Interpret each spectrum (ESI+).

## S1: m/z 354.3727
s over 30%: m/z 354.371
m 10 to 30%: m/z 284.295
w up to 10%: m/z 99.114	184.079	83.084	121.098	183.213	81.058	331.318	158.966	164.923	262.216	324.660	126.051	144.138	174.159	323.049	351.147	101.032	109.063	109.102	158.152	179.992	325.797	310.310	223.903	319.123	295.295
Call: Ion C23H48NO+, likely [M+H]+ of C23H47NO; structure open. RT 713 s.

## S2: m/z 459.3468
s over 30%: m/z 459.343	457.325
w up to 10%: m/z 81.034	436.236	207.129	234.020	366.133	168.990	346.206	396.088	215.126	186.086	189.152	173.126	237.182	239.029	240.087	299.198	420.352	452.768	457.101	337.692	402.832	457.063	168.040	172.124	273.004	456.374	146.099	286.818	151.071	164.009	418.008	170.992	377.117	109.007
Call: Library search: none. Formula: undetermined. Fragments with one fitting formula: 168.040 C6H6N3O3+. RT 710 s.

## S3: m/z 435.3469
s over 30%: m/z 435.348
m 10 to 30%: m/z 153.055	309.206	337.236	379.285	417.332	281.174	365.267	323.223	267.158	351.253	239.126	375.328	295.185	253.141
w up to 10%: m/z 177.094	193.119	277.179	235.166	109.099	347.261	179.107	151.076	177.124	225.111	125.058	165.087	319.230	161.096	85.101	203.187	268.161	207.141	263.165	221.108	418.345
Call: Ion formula probably C27H47O4+. A better scan would help confirm this. RT 710 s.
Peaks: 435.348 = C27H47O4+ precursor | 379.285 = C23H39O4+ (C4H8 lost) | 365.267 = C22H37O4+ (C5H10 lost) | 337.236 = C20H33O4+ (C7H14 lost) | 309.206 = C18H29O4+ | 281.174 = C16H25O4+ | 277.179 = C17H25O3+ | 267.158 = C15H23O4+ | 239.126 = C13H19O4+ | 225.111 = C12H17O4+ | 179.107 = C11H15O2+ | 161.096 = C11H13O+ | 153.055 = C8H9O3+ | 151.076 = C9H11O2+ | 85.101 = C6H13+

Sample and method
Organism: Mus musculus
Acquired on: Bruker impact HD (Q-TOF)
Time: embryonic day 17.5
Material: feces
Study: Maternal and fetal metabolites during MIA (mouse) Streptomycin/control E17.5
